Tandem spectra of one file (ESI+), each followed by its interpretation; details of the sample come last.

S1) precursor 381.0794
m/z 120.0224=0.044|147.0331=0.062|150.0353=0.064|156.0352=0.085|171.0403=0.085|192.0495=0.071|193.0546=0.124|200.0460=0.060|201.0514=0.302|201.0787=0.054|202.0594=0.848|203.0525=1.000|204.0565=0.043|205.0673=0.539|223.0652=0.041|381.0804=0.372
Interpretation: Ion formula probably C15H18NaO10+. This scan alone may not settle the call. Confidence 0.84. Retention 0.3 min.
Annotated peaks: 201.0514 = C10H10NaO3+; 202.0594 = C10H11NaO3+•; 203.0525 = C6H12NaO6+; 381.0804 = C15H18NaO10+ (precursor)

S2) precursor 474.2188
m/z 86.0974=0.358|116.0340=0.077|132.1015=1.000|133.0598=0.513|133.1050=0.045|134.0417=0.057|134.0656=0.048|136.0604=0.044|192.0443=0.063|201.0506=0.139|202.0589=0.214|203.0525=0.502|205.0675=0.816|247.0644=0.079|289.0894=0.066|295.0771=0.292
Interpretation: C19H32N5O9+; most likely C19H31N5O9 as [M+H]+. No structure assigned. Class: Polypeptides. This scan alone may not settle the call. Confidence 0.86. Retention 0.4 min.
Annotated peaks: 86.0974 = C5H12N+; 116.0340 = C4H6NO3+; 132.1015 = C6H14NO2+; 133.0598 = C4H9N2O3+; 136.0604 = C4H10NO4+; 201.0506 = C7H9N2O5+; 202.0589 = C7H10N2O5+•; 203.0525 = C6H9N3O5+•; 295.0771 = C9H15N2O9+
Ranked candidates for C19H31N5O9 [M+H]+: CC(C)C(N)C(=O)NC(CC(=O)O)C(=O)NCC(=O)N1CCCC1C(=O)NC(CO)C(=O)O (in silico) 14%; something else 86%

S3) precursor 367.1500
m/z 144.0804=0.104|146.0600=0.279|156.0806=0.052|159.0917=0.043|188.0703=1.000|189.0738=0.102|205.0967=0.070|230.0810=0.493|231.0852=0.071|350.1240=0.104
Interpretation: [M+H]+ of C17H22N2O7; a weak lead is 1-beta-D-Glucopyranosyl-L-tryptophan, NC(Cc1cn(C2OC(CO)C(O)C(O)C2O)c2ccccc12)C(=O)O or something close to it. Confidence 0.62. Retention 0.5 min.
Annotated peaks: 144.0804 = C10H10N+; 146.0600 = C9H8NO+; 156.0806 = C11H10N+; 159.0917 = C10H11N2+; 188.0703 = C11H10NO2+; 205.0967 = C11H13N2O2+; 230.0810 = C13H12NO3+; 350.1240 = C17H20NO7+
Ranked candidates for C17H22N2O7 [M+H]+: Tryptophan 2-C-mannoside, NC(Cc1c(C2OC(CO)C(O)C(O)C2O)[nH]c2ccccc12)C(=O)O 29%; 1-beta-D-Glucopyranosyl-L-tryptophan, NC(Cc1cn(C2OC(CO)C(O)C(O)C2O)c2ccccc12)C(=O)O 9%; NC(Cc1c[nH]c2ccccc12)C(=O)OC1C(O)OC(CO)C(O)C1O 4%; something else 58%

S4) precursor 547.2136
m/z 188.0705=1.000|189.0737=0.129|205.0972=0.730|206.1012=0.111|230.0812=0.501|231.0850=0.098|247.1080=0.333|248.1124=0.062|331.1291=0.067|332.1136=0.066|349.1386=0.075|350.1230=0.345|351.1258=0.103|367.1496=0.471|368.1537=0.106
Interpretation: Ion formula probably C23H35N2O13+. Another ion of the same compound would help confirm this. Confidence 0.87. Retention 0.5 min.
Annotated peaks: 188.0705 = C11H10NO2+; 205.0972 = C11H13N2O2+; 230.0812 = C13H12NO3+; 247.1080 = C13H15N2O3+; 349.1386 = C17H21N2O6+; 350.1230 = C17H20NO7+; 367.1496 = C17H23N2O7+

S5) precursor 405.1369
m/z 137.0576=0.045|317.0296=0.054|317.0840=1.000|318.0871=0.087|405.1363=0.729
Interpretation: Ion formula probably C15H26NaO11+. Confidence 0.85. Retention 0.9 min.
Annotated peaks: 137.0576 = C6H10NaO2+; 317.0840 = C11H18NaO9+; 405.1363 = C15H26NaO11+ (precursor)

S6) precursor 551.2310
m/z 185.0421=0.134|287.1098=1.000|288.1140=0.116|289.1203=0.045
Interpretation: Ion formula probably C22H40NaO14+. Confidence 0.70. Retention 1.7 min.
Annotated peaks: 185.0421 = C6H10NaO5+; 287.1098 = C11H20NaO7+

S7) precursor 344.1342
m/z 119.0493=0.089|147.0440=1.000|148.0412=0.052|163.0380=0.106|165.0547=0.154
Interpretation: [M+NH4]+ of C15H18O8; a weak lead is Coumaroyl Hexoside, O=C(C=Cc1ccc(O)cc1)OC1OC(CO)C(O)C(O)C1O or something close to it. Class: Cinnamic acids and derivatives. Confidence 0.57. Retention 1.9 min.
Annotated peaks: 119.0493 = C8H7O+; 147.0440 = C9H7O2+; 163.0380 = C9H7O3+; 165.0547 = C9H9O3+
Ranked candidates for C15H18O8 [M+NH4]+: Coumaroyl Hexoside, O=C(C=Cc1ccc(O)cc1)OC1OC(CO)C(O)C(O)C1O 57%; O=C(C=Cc1ccccc1O)OC1OC(CO)C(O)C(O)C1O 5%; O=C(C=Cc1ccc(O)cc1)OCC1OC(O)C(O)C(O)C1O 4%; O=C(O)C=Cc1ccc(OC2OC(CO)C(O)C(O)C2O)cc1 4%; something else 30%

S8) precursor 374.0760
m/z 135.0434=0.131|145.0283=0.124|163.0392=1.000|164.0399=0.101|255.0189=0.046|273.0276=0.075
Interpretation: No confident formula. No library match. Retention 2.2 min.

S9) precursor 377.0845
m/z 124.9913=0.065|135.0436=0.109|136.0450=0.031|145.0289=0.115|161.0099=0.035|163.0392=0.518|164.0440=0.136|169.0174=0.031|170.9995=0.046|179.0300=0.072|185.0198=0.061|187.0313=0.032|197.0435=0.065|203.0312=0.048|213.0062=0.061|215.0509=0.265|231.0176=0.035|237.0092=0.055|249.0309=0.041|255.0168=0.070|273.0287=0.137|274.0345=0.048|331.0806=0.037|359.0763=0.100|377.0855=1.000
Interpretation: Chlorogenic Acid, O=C(C=Cc1ccc(O)c(O)c1)OC1CC(O)(C(=O)O)CC(O)C1O or a close isomer (C16H18O9, [M+Na]+). Retention 2.2 min.

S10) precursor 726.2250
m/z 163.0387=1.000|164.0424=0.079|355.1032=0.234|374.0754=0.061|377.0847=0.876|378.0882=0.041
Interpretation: Tentatively Chlorogenic Acid, O=C(C=Cc1ccc(O)c(O)c1)OC1CC(O)(C(=O)O)CC(O)C1O (C16H18O9, [2M+NH4]+). Another ion of the same compound would help confirm this. Confidence 0.53. Retention 2.2 min.
Annotated peaks: 163.0387 = C9H7O3+; 355.1032 = C16H19O9+; 377.0847 = C18H17O9+

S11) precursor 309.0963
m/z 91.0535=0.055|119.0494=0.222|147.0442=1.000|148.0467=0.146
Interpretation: [M+H-H2O]+ of C15H18O8; a weak lead is O=C(C=Cc1ccc(O)cc1)OC1C(O)OC(CO)C(O)C1O or something close to it. Class: Cinnamic acids and derivatives. Confidence 0.51. Retention 2.6 min.
Annotated peaks: 91.0535 = C7H7+; 119.0494 = C8H7O+; 147.0442 = C9H7O2+

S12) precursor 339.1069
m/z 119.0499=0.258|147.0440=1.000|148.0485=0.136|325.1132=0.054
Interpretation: [M+H]+ of C16H18O8; a weak lead is 4-P-Coumaroylquinic acid, O=C(C=Cc1ccc(O)cc1)OC1C(O)CC(O)(C(=O)O)CC1O or something close to it. Confidence 0.58. Retention 3.2 min.
Annotated peaks: 119.0499 = C8H7O+; 147.0440 = C9H7O2+
Ranked candidates for C16H18O8 [M+H]+: O=C(C=Cc1ccc(O)cc1)OC1CC(O)(C(=O)O)CC(O)C1O 30%; 4-P-Coumaroylquinic acid, O=C(C=Cc1ccc(O)cc1)OC1C(O)CC(O)(C(=O)O)CC1O 12%; something else 58%

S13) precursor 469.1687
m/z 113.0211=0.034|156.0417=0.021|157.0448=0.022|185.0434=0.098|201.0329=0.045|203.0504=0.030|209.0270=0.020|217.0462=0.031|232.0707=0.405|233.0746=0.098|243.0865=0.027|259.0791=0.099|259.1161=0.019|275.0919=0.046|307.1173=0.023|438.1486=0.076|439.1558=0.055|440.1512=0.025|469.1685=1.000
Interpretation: [M+Na]+ of C20H30O11; a weak lead is COc1cc(C=CCO)cc(OC)c1OC(CO)COC1OC(CO)C(O)C(O)C1O or something close to it. Class: Organooxygen compounds. Confidence 0.64. Retention 3.3 min.
Annotated peaks: 113.0211 = C3H6NaO3+; 185.0434 = C8H9O5+; 209.0270 = C4H10NaO8+; 217.0462 = C10H10NaO4+; 232.0707 = C11H13NaO4+•; 243.0865 = C11H15O6+; 259.0791 = C9H16NaO7+; 307.1173 = C16H19O6+; 438.1486 = C19H27NaO10+•; 439.1558 = C19H28NaO10+; 469.1685 = C20H30NaO11+ (precursor)
Ranked candidates for C20H30O11 [M+Na]+: COc1cc(C=CCO)cc(OC)c1OC(CO)COC1OC(CO)C(O)C(O)C1O 64%; something else 36%

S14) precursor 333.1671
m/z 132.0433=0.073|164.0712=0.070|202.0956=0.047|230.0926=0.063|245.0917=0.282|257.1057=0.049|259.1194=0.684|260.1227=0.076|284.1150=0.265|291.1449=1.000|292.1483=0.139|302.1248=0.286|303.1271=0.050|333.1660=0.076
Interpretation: C15H21N6O3+; most likely C15H20N6O3 as [M+H]+. No structure assigned. Confidence 0.71. Retention 3.6 min.
Annotated peaks: 164.0712 = C9H10NO2+; 230.0926 = C12H12N3O2+; 245.0917 = C13H13N2O3+; 259.1194 = C13H15N4O2+; 284.1150 = C14H14N5O2+; 291.1449 = C14H19N4O3+; 302.1248 = C14H16N5O3+; 333.1660 = C15H21N6O3+ (precursor)

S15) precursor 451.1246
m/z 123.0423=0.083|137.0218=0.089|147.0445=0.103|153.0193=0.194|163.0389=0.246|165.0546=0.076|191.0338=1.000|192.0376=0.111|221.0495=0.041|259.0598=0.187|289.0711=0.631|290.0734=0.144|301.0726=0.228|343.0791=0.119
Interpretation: C21H23O11+; most likely C21H22O11 as [M+H]+. No structure assigned. Class: Flavonoids. Confidence 0.83. Retention 3.7 min.
Annotated peaks: 147.0445 = C9H7O2+; 163.0389 = C9H7O3+; 165.0546 = C9H9O3+; 191.0338 = C10H7O4+; 259.0598 = C14H11O5+; 289.0711 = C15H13O6+
Ranked candidates for C21H22O11 [M+H]+: Eriodictyol-7-O-glucoside, O=C1CC(c2ccc(O)c(O)c2)Oc2cc(OC3OC(CO)C(O)C(O)C3O)cc(O)c21 8%; 5,7,3',5'-tetrahydroxyflavanone-7-O-glucopyranoside, O=C1CC(c2cc(O)cc(O)c2)Oc2cc(OC3OC(CO)C(O)C(O)C3O)cc(O)c21 5%; something else 87%

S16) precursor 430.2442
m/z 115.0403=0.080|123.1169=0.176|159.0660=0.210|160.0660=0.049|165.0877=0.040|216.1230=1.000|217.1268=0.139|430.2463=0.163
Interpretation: Likely COC(=O)CCC(=O)OCCN1C(C)(C)CC(OC(=O)CCC(=O)OC)CC1(C)C (C21H35NO8, [M+H]+). Class: Carboxylic acids and derivatives. Confidence 0.77. Retention 3.9 min.
Annotated peaks: 123.1169 = C9H15+; 159.0660 = C7H11O4+ from *CCOC(=O)CCC(=O)OC; 216.1230 = C10H18NO4+; 430.2463 = C21H36NO8+ (precursor)
Ranked candidates for C21H35NO8 [M+H]+: COC(=O)CCC(=O)OCCN1C(C)(C)CC(OC(=O)CCC(=O)OC)CC1(C)C 77%; something else 23%

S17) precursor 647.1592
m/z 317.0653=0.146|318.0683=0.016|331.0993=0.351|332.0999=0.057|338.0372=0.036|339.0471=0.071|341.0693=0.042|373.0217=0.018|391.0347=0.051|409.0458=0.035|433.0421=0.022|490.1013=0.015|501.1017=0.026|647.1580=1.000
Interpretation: C28H32NaO16+; most likely C28H32O16 as [M+Na]+. No structure assigned. Class: Flavonoids. Confidence 0.97. Retention 4.0 min.
Annotated peaks: 317.0653 = C16H13O7+; 331.0993 = C12H20NaO9+; 339.0471 = C16H12NaO7+; 341.0693 = C9H18NaO12+; 373.0217 = C8H14NaO15+; 433.0421 = C19H13O12+; 647.1580 = C28H32NaO16+ (precursor)
Ranked candidates for C28H32O16 [M+Na]+: Isorhamnetin 3-O-neohesperidoside, COc1cc(-c2oc3cc(O)cc(O)c3c(=O)c2OC2OC(CO)C(O)C(O)C2OC2OC(C)C(O)C(O)C2O)ccc1O 6%; 7-O-Methylrutin, COc1cc(O)c2c(=O)c(OC3OC(COC4OC(C)C(O)C(O)C4O)C(O)C(O)C3O)c(-c3ccc(O)c(O)c3)oc2c1 4%; something else 90%

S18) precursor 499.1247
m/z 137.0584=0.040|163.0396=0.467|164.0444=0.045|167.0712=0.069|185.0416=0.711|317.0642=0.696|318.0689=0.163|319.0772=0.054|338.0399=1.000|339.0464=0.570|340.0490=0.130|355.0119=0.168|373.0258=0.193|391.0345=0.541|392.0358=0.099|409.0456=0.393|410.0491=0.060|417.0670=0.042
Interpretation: Composition C25H23O11+; not identified further. This scan alone may not settle the call. Some main peaks are unassigned, so the spectrum may be mixed. Retention 4.0 min.

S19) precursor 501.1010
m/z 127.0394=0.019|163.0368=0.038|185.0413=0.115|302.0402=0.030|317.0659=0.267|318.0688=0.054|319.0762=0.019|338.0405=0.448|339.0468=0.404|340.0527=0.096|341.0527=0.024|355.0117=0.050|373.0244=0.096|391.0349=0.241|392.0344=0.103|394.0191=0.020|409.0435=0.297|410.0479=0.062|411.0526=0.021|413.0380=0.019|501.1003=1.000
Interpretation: Likely Isorhamnetin-3-O-glucoside, COc1cc(-c2oc3cc(O)cc(O)c3c(=O)c2OC2OC(CO)C(O)C(O)C2O)ccc1O or a close isomer (C22H22O12, [M+Na]+). Class: Flavonoids. Confidence 0.88. Retention 4.0 min.
Annotated peaks: 127.0394 = C6H7O3+; 163.0368 = C7H8NaO3+; 185.0413 = C6H10NaO5+; 317.0659 = C16H13O7+; 338.0405 = C16H11NaO7+•; 339.0468 = C16H12NaO7+; 392.0344 = C15H13NaO11+•; 501.1003 = C22H22NaO12+ (precursor)
Ranked candidates for C22H22O12 [M+Na]+: Rhamnetin 3-galactoside, COc1cc(O)c2c(=O)c(OC3OC(CO)C(O)C(O)C3O)c(-c3ccc(O)c(O)c3)oc2c1 22%; Isorhamnetin-3-O-glucoside, COc1cc(-c2oc3cc(O)cc(O)c3c(=O)c2OC2OC(CO)C(O)C(O)C2O)ccc1O 20%; something else 58%

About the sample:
Source given for the study: food metagenome
Acquired on: maXis
Method: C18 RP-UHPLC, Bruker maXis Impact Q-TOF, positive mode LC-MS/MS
Extract: ethanol
Material: food and beverage
Project: Global Foodomics dataset 3500
